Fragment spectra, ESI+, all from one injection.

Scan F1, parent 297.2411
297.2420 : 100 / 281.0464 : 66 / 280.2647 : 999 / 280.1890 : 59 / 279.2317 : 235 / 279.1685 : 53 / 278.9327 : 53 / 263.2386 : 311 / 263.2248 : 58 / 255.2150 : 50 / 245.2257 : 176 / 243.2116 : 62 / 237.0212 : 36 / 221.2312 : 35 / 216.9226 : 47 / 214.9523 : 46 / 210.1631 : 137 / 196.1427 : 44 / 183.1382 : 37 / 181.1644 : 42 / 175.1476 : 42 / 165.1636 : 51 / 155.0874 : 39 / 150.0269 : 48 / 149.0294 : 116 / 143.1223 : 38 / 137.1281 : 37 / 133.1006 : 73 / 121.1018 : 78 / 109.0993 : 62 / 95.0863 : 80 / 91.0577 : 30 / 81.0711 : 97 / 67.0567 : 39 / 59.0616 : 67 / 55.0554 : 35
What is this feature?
Composition C18H33O3+; not identified further. This scan alone may not settle the call. RT 2.3 min.

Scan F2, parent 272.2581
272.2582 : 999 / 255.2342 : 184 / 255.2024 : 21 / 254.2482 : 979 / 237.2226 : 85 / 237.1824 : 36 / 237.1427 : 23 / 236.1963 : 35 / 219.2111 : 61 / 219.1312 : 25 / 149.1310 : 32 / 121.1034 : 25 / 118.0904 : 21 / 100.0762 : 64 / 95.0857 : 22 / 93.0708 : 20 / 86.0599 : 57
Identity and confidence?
Best ion formula, uncertain: C16H34NO2+. Confidence 0.80. RT 1.8 min.
Peak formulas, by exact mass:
  272.2582 = C16H34NO2+ precursor
  254.2482 = C16H32NO+ (loss of H2O)
  237.2226 = C16H29O+ (loss of H2O + NH3)
  219.2111 = C16H27+ (loss of 2 H2O + NH3)
  100.0762 = C5H10NO+ (loss of C11H24O)
  86.0599 = C4H8NO+ (loss of C12H26O)

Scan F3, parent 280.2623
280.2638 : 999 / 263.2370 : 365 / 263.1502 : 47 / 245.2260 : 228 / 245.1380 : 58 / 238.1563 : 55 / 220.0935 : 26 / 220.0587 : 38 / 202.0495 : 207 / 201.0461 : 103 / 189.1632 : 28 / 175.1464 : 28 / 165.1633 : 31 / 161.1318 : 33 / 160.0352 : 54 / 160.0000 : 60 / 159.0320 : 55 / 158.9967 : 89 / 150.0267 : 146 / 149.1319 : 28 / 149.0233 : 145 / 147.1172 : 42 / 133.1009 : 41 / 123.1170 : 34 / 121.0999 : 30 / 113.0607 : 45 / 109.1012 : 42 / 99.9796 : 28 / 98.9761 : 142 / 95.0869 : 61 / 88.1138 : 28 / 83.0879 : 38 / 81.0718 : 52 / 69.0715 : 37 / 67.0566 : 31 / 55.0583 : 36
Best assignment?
Best ion formula, uncertain: C18H34NO+. RT 2.0 min.

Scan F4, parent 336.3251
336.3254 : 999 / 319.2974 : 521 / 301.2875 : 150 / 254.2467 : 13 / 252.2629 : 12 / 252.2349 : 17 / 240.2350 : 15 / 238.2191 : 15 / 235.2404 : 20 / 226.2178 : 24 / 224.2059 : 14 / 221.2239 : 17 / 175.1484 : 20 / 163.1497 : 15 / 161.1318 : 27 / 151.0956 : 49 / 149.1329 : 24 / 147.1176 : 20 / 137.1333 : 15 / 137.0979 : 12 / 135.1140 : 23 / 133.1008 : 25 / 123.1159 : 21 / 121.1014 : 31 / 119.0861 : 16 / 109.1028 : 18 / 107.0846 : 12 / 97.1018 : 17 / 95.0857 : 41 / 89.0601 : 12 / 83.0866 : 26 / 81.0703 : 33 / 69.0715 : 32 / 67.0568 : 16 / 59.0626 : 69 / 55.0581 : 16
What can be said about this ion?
Composition C22H42NO+; not identified further. This scan alone may not settle the call. RT 1.8 min.

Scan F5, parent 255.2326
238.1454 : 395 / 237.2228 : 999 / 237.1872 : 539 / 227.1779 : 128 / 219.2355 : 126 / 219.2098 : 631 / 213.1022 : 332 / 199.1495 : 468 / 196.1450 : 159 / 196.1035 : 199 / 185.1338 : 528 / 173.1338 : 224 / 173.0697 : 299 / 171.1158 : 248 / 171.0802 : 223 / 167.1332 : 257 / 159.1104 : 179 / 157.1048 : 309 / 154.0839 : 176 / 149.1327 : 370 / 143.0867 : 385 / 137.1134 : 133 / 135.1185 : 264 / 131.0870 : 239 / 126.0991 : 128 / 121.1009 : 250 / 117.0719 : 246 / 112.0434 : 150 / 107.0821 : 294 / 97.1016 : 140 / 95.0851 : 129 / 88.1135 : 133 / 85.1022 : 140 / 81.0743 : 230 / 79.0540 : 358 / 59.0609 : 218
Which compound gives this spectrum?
Best ion formula, uncertain: C16H31O2+. RT 2.2 min.

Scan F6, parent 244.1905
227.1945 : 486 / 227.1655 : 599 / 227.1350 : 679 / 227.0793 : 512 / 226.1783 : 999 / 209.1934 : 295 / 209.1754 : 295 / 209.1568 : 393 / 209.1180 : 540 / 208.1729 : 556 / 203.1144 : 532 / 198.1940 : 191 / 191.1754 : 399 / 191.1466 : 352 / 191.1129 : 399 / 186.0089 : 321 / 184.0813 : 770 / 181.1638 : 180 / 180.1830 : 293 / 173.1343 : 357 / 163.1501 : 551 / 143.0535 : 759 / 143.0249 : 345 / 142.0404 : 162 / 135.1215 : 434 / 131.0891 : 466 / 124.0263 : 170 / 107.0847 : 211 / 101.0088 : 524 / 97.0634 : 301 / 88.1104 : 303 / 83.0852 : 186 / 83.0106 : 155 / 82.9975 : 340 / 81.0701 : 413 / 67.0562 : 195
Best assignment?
Fragments with one fitting formula: 83.0852 C6H11+, 81.0701 C6H9+. No confident formula. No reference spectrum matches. RT 2.2 min.

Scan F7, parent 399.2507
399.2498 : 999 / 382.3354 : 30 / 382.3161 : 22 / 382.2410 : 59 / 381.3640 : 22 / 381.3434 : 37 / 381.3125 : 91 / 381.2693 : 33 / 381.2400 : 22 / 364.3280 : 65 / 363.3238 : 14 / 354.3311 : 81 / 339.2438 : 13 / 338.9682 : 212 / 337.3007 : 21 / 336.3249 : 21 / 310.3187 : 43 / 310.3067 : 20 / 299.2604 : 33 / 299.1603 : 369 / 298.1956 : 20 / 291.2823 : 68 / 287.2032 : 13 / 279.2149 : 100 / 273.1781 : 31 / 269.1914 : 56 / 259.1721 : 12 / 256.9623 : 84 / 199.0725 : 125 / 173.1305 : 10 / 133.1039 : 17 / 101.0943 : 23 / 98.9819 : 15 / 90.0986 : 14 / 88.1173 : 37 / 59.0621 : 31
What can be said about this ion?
Tentatively Tri(butoxyethyl)phosphate, CCCCOCCOP(=O)(OCCOCCCC)OCCOCCCC or a related isomer (C18H39O7P, [M+H]+). RT 2.3 min.

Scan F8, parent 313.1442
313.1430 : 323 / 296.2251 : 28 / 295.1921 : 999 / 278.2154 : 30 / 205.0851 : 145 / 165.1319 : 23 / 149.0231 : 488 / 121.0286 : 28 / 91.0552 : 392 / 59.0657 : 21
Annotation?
Best ion formula, uncertain: C19H21O4+. This scan alone may not settle the call. Confidence 0.88. RT 2.2 min.
Peak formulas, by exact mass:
  313.1430 = C19H21O4+ precursor
  205.0851 = C12H13O3+ (loss of C7H8O)
  149.0231 = C8H5O3+ (loss of C11H16O)
  91.0552 = C7H7+

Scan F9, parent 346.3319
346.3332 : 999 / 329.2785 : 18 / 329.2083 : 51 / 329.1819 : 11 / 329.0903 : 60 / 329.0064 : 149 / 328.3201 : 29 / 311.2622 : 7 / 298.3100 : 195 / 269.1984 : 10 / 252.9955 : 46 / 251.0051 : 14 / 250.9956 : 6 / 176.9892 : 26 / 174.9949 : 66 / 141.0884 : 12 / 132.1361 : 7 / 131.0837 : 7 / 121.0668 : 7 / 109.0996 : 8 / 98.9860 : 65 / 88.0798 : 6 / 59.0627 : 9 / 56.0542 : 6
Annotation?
Best ion formula, uncertain: C20H44NO3+. RT 1.8 min.

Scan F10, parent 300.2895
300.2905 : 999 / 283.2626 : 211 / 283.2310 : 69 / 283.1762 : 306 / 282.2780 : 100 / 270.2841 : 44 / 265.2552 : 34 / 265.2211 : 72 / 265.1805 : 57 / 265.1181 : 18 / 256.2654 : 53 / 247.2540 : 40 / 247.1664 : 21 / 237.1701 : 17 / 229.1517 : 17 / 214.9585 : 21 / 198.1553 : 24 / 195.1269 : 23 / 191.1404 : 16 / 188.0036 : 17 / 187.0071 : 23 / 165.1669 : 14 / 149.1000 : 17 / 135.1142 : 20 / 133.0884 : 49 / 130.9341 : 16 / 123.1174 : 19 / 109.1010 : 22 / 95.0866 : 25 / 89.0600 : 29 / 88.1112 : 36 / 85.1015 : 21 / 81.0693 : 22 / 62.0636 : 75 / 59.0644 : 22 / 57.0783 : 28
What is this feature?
Tentatively Palmitoylethanolamide, CCCCCCCCCCCCCCCC(=O)NCCO or a related isomer (C18H37NO2, [M+H]+). RT 2.3 min.

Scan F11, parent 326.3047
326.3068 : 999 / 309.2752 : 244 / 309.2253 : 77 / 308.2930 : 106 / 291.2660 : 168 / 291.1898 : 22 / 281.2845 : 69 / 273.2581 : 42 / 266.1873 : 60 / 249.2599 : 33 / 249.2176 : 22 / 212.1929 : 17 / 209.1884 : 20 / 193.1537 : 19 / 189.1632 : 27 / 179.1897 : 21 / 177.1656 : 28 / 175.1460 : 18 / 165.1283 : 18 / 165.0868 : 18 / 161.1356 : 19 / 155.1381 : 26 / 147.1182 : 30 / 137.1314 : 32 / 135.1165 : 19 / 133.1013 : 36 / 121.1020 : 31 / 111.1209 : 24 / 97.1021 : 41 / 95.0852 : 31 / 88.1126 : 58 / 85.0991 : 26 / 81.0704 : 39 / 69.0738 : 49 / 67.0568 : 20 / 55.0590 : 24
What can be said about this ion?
Best ion formula, uncertain: C20H40NO2+. This scan alone may not settle the call. RT 1.8 min.

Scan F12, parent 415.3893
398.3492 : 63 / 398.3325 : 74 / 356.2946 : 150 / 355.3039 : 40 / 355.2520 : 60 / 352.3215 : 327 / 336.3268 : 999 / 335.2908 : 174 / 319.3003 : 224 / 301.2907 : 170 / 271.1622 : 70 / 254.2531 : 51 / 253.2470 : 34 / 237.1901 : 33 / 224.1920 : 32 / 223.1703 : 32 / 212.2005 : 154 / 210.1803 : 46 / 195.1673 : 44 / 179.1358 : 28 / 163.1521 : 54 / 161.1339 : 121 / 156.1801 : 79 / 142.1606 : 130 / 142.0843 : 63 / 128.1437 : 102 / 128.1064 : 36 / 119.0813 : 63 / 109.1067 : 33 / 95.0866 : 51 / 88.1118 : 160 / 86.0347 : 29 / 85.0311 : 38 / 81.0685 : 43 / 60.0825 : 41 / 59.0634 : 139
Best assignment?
Best ion formula, uncertain: C24H51N2O3+. Confidence 0.52. RT 1.8 min.
Peak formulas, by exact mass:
  352.3215 = C22H42NO2+ (loss of C2H9NO)
  336.3268 = C22H42NO+ (loss of C2H9NO2)
  319.3003 = C22H39O+ (loss of C2H12N2O2)
  301.2907 = C22H37+ (loss of C2H14N2O3)
  212.2005 = C13H26NO+
  128.1437 = C8H18N+
  119.0813 = C4H11N2O2+
  88.1118 = C5H14N+

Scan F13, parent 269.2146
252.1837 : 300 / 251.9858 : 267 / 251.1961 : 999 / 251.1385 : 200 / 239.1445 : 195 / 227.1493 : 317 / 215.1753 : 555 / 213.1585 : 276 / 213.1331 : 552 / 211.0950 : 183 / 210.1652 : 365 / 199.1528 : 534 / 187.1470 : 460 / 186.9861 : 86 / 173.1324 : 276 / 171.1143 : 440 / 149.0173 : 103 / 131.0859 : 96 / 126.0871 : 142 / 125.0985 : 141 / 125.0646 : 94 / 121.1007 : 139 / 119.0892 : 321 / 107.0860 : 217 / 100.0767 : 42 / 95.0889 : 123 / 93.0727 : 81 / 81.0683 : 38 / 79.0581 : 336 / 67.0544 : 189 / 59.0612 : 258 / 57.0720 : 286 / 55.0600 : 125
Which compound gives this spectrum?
Fragments with one fitting formula: 67.0544 C5H7+, 59.0612 C2H7N2+. No confident formula. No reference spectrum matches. RT 2.2 min.

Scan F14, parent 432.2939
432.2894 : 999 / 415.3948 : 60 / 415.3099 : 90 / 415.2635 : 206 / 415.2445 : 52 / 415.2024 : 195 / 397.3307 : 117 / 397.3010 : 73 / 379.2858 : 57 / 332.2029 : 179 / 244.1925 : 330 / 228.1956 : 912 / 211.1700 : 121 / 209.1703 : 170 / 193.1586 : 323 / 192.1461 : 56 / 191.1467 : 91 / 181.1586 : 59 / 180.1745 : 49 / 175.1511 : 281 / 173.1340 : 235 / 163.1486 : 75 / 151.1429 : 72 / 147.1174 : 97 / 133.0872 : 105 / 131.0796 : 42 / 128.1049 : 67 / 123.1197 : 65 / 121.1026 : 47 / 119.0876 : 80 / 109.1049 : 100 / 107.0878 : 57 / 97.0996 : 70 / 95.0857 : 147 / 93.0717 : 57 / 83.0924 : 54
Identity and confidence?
Fragments with one fitting formula: 163.1486 C12H19+, 147.1174 C11H15+, 95.0857 C7H11+. No confident formula. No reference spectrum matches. RT 1.9 min.

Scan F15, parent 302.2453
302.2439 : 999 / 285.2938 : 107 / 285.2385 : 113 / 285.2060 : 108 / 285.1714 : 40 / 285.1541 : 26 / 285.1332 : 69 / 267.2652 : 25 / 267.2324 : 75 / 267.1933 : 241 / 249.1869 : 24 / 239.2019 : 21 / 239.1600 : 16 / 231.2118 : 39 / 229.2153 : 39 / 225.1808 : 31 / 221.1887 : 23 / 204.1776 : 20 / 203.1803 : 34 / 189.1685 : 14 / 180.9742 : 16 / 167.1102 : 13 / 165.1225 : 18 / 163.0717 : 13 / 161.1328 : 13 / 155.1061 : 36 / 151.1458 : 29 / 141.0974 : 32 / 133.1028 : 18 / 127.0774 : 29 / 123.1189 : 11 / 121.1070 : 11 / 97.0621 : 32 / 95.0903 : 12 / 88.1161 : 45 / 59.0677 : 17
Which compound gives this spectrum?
Best ion formula, uncertain: C18H33NNaO+. This ion alone may not settle the call. RT 2.2 min.

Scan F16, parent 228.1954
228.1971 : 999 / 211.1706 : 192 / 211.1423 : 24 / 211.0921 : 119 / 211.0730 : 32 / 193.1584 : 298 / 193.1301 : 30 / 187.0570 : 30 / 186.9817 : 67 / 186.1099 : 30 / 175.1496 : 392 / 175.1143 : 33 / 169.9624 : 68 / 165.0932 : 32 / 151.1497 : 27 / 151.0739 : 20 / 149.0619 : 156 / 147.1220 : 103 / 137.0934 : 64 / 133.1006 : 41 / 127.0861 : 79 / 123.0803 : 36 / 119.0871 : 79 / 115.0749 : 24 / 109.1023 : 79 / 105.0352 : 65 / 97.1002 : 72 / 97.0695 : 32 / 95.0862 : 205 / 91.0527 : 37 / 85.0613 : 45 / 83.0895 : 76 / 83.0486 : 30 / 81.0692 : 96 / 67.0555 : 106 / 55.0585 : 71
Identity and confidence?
Composition C13H26NO2+; not identified further. This scan alone may not settle the call. RT 2.2 min.

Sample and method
Organism: Homo sapiens
Genotype: ACADM knockdown (shACADM6)
Strain: GSC 8-11
Material: cultured cells
Dataset: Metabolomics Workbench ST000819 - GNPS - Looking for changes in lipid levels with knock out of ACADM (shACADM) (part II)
